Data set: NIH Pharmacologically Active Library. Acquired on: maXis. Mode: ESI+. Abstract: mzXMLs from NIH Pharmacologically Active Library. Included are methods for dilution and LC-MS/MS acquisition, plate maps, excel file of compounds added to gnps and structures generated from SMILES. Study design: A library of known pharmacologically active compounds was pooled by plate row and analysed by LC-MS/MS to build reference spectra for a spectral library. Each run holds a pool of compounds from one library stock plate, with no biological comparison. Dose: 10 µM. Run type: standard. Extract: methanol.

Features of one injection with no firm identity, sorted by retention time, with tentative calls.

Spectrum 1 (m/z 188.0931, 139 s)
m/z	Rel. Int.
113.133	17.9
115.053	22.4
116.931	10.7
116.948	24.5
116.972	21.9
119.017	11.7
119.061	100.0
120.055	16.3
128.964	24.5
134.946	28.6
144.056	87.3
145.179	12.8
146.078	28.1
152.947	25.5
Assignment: [M+H]+ of C9H9N5, probably Amanozine, Nc1ncnc(Nc2ccccc2)n1.

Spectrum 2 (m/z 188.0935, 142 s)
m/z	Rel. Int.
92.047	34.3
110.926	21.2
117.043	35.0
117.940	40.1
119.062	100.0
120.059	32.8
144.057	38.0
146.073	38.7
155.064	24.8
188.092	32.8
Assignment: The ion is C9H10N5+. Some main peaks are unassigned, so the spectrum may be mixed.

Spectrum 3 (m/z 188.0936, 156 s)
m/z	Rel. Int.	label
75.019	19.9
115.053	17.4
116.095	14.8
116.942	24.6
119.060	100.0	C7H7N2+ loss of C2H3N3
120.065	17.8
126.967	17.4
133.027	17.8
144.057	64.8	C8H6N3+ loss of CH4N2
146.071	39.0	C8H8N3+ loss of CH2N2
174.996	19.9
188.097	33.9
Assignment: [M+H]+ of C9H9N5, probably Amanozine, Nc1ncnc(Nc2ccccc2)n1. (p = 0.89).
Possible structures for C9H9N5 [M+H]+ (probability): Amanozine, Nc1ncnc(Nc2ccccc2)n1 89% | other 11%

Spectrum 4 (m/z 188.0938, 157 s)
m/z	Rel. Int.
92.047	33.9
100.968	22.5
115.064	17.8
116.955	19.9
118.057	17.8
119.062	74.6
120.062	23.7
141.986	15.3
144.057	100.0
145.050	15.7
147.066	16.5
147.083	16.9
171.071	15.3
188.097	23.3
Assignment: [M+H]+ of C9H9N5, probably Amanozine, Nc1ncnc(Nc2ccccc2)n1.

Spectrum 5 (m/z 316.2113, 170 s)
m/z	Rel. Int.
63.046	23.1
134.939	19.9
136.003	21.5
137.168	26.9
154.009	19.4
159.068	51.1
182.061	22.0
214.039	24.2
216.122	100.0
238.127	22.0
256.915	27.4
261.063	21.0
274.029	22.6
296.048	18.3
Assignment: Tentative composition C16H30NO5+. A better scan would help confirm this. Some main peaks are unassigned, so the spectrum may be mixed.

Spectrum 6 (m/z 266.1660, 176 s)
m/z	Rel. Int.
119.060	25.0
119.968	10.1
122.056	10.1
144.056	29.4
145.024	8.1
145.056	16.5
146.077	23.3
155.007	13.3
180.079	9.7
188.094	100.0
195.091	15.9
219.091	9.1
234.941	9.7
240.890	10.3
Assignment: Tentative composition C17H20N3+. Some main peaks are unassigned, so the spectrum may be mixed.

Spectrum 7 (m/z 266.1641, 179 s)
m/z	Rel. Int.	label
96.131	18.8
119.058	13.8	C7H7N2+
131.120	17.6
151.053	18.4	C12H7+
180.080	23.0	C13H10N+ loss of C4H10N2
182.094	18.0
194.082	35.2
195.090	100.0	C13H11N2+ loss of C4H9N
209.105	33.1	C14H13N2+ loss of C3H7N
220.091	22.2
223.119	15.9
235.115	18.8
244.879	15.5
266.161	41.0
Assignment: [M+H]+ of C17H19N3, probably Mirtazapine, CN1CCN2c3ncccc3Cc3ccccc3C2C1. (p = 0.71).
Possible structures for C17H19N3 [M+H]+ (probability): Mirtazapine, CN1CCN2c3ncccc3Cc3ccccc3C2C1 71% | other 29%

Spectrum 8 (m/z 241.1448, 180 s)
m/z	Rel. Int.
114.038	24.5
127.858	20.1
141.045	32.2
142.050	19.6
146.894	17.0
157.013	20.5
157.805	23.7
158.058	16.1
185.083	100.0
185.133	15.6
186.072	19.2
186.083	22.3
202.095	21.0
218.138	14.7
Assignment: [M+H]+ of C14H16N4, probably Imiquimod, CC(C)Cn1cnc2c(N)nc3ccccc3c21.

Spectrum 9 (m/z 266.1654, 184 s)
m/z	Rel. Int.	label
145.050	3.9
153.067	4.7
167.069	5.1
178.060	4.4
180.081	5.4	C13H10N+ loss of C4H10N2
193.067	5.0
194.083	10.9
195.092	100.0	C13H11N2+ loss of C4H9N
196.096	11.3
209.105	9.0	C14H13N2+ loss of C3H7N
219.087	5.6
223.125	4.4	C15H15N2+ loss of C2H5N
235.114	5.2
266.168	4.6
Assignment: [M+H]+ of C17H19N3; best candidate, uncertain: Mirtazapine, CN1CCN2c3ncccc3Cc3ccccc3C2C1. A better scan would help confirm this. (p = 0.54).
Possible structures for C17H19N3 [M+H]+ (probability): Mirtazapine, CN1CCN2c3ncccc3Cc3ccccc3C2C1 54% | Brevicolline, Cc1ncc(C2CCCN2C)c2c1[nH]c1ccccc12 4% | other 42%

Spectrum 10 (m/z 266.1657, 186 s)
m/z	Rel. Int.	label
115.055	2.5
131.065	4.0
167.073	4.6
168.081	4.0	C12H10N+ loss of C5H10N2
178.065	5.6	C13H8N+ loss of C4H12N2
180.082	2.9
182.092	2.9
192.073	2.5
193.073	2.7
194.084	24.7
195.091	100.0	C13H11N2+ loss of C4H9N
196.096	9.6
197.096	3.0
209.106	12.4	C14H13N2+ loss of C3H7N
Assignment: [M+H]+ of C17H19N3, probably Mirtazapine, CN1CCN2c3ncccc3Cc3ccccc3C2C1. Class: Tetrahydroisoquinolines. (p = 0.73).
Possible structures for C17H19N3 [M+H]+ (probability): Mirtazapine, CN1CCN2c3ncccc3Cc3ccccc3C2C1 73% | CC1CNCC2c3ccccc3Cc3ncccc3N12 11% | other 16%

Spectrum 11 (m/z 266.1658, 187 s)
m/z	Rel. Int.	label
167.072	3.7
168.080	4.0	C12H10N+ loss of C5H10N2
178.065	3.5
179.072	2.6
180.080	3.3
182.099	2.7
194.085	30.0
195.092	100.0	C13H11N2+ loss of C4H9N
196.095	17.4
197.101	2.1
207.090	2.3
209.106	10.4	C14H13N2+ loss of C3H7N
219.091	2.2
223.123	2.3
Assignment: [M+H]+ of C17H19N3, probably Mirtazapine, CN1CCN2c3ncccc3Cc3ccccc3C2C1. (p = 0.74).
Possible structures for C17H19N3 [M+H]+ (probability): Mirtazapine, CN1CCN2c3ncccc3Cc3ccccc3C2C1 74% | CC1CNCC2c3ccccc3Cc3ncccc3N12 11% | other 15%

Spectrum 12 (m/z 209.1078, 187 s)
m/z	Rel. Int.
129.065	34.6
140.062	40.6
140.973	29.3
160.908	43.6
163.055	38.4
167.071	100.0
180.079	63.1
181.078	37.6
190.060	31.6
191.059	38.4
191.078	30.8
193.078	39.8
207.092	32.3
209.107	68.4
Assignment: [M+H]+ of C14H12N2; best candidate, uncertain: Neocuproine, Cc1ccc2ccc3ccc(C)nc3c2n1.

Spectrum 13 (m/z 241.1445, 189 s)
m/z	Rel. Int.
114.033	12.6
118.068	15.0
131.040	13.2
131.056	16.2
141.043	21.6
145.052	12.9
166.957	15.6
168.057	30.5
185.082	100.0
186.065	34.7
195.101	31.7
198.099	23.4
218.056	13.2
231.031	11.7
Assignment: [M+H]+ of C14H16N4; best candidate, uncertain: Imiquimod, CC(C)Cn1cnc2c(N)nc3ccccc3c21. Some main peaks are unassigned, so the spectrum may be mixed.

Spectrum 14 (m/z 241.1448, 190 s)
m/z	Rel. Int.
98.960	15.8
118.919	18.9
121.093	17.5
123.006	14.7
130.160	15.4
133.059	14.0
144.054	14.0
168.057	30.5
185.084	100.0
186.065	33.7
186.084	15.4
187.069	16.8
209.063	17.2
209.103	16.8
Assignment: Tentative composition C14H17N4+. Some main peaks are unassigned, so the spectrum may be mixed.

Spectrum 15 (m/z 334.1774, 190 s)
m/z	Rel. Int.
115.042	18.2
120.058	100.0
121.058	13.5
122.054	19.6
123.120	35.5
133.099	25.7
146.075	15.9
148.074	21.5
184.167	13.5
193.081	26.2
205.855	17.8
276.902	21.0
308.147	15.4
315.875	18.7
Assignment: Tentative composition C20H25NNaO2+. This ion alone may not settle the call. Some main peaks are unassigned, so the spectrum may be mixed.

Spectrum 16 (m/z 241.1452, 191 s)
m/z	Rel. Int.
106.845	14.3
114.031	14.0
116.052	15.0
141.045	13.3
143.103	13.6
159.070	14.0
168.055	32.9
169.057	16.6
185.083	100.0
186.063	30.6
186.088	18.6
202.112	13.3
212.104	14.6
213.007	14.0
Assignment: [M+H]+ of C14H16N4, probably Imiquimod, CC(C)Cn1cnc2c(N)nc3ccccc3c21.

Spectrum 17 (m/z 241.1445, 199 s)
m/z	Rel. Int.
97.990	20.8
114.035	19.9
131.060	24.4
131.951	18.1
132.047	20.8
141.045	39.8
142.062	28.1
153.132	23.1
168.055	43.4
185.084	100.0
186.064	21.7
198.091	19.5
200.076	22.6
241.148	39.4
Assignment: The ion is C14H17N4+. Some main peaks are unassigned, so the spectrum may be mixed.

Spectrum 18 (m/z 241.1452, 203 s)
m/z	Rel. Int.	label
132.047	6.9
141.044	30.5	C9H5N2+
168.054	28.6	C10H6N3+ loss of C4H11N
169.064	7.8
182.067	7.2
185.081	100.0	C10H9N4+ loss of C4H8
185.112	6.9
186.069	23.7
187.072	9.4
196.079	6.6
197.080	7.3	C11H9N4+ loss of C3H8
198.094	11.0
199.098	7.3	C11H11N4+ loss of C3H6
241.144	17.9	C14H17N4+ precursor
Assignment: [M+H]+ of C14H16N4; a weak lead is Imiquimod, CC(C)Cn1cnc2c(N)nc3ccccc3c21 or something close to it. (p = 0.57)

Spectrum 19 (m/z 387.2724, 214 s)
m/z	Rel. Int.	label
119.080	45.7	C4H11N2O2+
123.114	36.2
139.079	37.8
140.109	33.9
145.047	32.3	C5H6N4Na+
146.892	33.1
150.040	42.5
178.121	71.6
193.086	35.4
195.080	44.9	C14H11O+
205.051	33.1
205.133	100.0
220.085	40.2
341.225	33.1
Assignment: Tentative composition C20H36N4NaO2+. A better scan would help confirm this. (p = 0.87)

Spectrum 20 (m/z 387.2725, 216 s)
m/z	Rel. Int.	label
131.111	20.6
131.154	23.0	C7H19N2+
145.016	22.1
145.047	19.1	C5H6N4Na+
152.048	27.4
154.067	19.6
178.119	36.8	C9H17NNaO+
184.135	23.5
187.085	22.1
202.106	23.5
205.132	100.0
206.133	30.9
285.187	24.0
322.199	23.0
Assignment: Tentative composition C20H36N4NaO2+. A better scan would help confirm this. (p = 0.73)

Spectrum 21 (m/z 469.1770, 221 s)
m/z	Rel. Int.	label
100.075	29.0	C5H10NO+
111.045	21.1
118.048	18.4	C4H8NO3+
128.091	32.3
141.101	29.3	C7H13N2O+
143.118	76.3	C7H15N2O+
157.134	100.0	C8H17N2O+
158.143	24.4
265.027	35.7
270.924	20.3
293.030	41.0
295.037	38.0
451.163	25.6	C23H26F3N2O2S+ loss of H2O
452.168	25.9
Assignment: Tentative composition C23H28F3N2O3S+. (p = 0.58).
Possible structures for C23H27F3N2O3S [M+H]+ (probability): OCCN1CCN(CCC(O)C2(O)c3ccccc3Sc3ccc(C(F)(F)F)cc32)CC1 (in silico) 8% | OCCN1CCN(CC(O)C(O)C2c3ccccc3Sc3ccc(C(F)(F)F)cc32)CC1 (in silico) 4% | other 88%

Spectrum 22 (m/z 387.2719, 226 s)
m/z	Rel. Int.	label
101.950	10.5
109.055	10.7
113.057	12.2	C4H10NaO2+
131.086	11.0	C10H11+
152.051	17.8	C11H6N+
191.125	10.7	C8H16N4Na+
195.065	32.0
196.135	10.7	C11H18NO2+
197.070	13.4
205.130	100.0	C10H18N2NaO+
234.115	12.0
264.884	11.7
290.034	12.7
343.040	14.4
Assignment: The ion is C20H36N4NaO2+. A better scan would help confirm this. (p = 0.96)

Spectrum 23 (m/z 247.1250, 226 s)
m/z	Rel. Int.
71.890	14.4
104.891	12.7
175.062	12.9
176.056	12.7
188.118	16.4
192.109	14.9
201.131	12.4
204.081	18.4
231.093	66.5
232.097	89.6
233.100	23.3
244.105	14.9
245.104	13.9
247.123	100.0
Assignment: The ion is C17H15N2+.

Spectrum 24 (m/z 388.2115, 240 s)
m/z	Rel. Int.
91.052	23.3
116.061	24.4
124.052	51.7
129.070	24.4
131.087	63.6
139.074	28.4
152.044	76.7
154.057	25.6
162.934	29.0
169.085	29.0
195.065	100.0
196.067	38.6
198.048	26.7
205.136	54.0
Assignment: [M+H]+ of C22H29NO5; best candidate, uncertain: Trimebutine, CCC(COC(=O)c1cc(OC)c(OC)c(OC)c1)(c1ccccc1)N(C)C. Some main peaks are unassigned, so the spectrum may be mixed.

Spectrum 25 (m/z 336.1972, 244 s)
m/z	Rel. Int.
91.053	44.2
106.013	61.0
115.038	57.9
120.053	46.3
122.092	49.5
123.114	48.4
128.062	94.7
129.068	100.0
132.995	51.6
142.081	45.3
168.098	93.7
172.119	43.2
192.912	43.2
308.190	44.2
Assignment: Tentative composition C22H26NO2+. A better scan would help confirm this. Some main peaks are unassigned, so the spectrum may be mixed.

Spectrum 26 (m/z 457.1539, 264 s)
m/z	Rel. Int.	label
101.022	46.0	C2H4F3O+
118.063	38.1
143.093	34.5	C5H13FN2Na+
200.161	40.7
251.031	28.3
263.881	39.8
281.829	36.3
340.354	31.9
345.314	29.2
348.060	38.9	C16H14F3NNaOS+
399.106	26.5	C20H19F3N2NaS+ loss of C3H6O
454.250	26.5
457.147	100.0	C23H25F3N2NaOS+ precursor
Assignment: [M+Na]+ of C23H25F3N2OS; best candidate, uncertain: Flupenthixol, OCCN1CCN(CCC=C2c3ccccc3Sc3ccc(C(F)(F)F)cc32)CC1. This ion alone may not settle the call. (p = 0.61)

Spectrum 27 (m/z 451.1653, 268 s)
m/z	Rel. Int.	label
97.075	26.8	C5H9N2+
98.084	20.6
100.075	42.2	C5H10NO+
115.087	19.6	C5H11N2O+
118.993	18.0
143.118	100.0	C7H15N2O+
157.135	34.6
184.984	17.7
247.033	18.3
265.031	47.1	C14H8F3S+
294.034	19.6
295.047	20.3
303.046	19.9	C17H10F3S+
342.266	17.0
Assignment: Tentative composition C23H26F3N2O2S+. (p = 0.58)

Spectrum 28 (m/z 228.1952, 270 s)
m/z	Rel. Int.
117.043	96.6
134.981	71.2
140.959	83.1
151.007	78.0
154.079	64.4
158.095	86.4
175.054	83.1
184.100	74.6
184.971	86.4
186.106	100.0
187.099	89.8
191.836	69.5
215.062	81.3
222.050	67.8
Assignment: Tentative composition C13H26NO2+. A better scan would help confirm this. Some main peaks are unassigned, so the spectrum may be mixed.

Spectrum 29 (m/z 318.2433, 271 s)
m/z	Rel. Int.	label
91.055	72.2	C7H7+
92.057	7.4
95.088	14.0
100.113	24.0	C6H14N+
105.070	14.0	C8H9+
114.011	5.5
117.071	20.6	C9H9+
118.122	10.5	C6H16NO+
131.084	7.9	C10H11+
163.076	100.0	C10H11O2+
164.078	18.6
173.131	14.7	C13H17+
245.156	19.3
318.242	7.1	C20H32NO2+ precursor
Assignment: Ion C20H32NO2+, likely [M+H]+ of C20H31NO2; structure open. (p = 0.75).
Possible structures for C20H31NO2 [M+H]+ (probability): drofenine, CCN(CC)CCOC(=O)C(c1ccccc1)C1CCCCC1 33% | other 67%
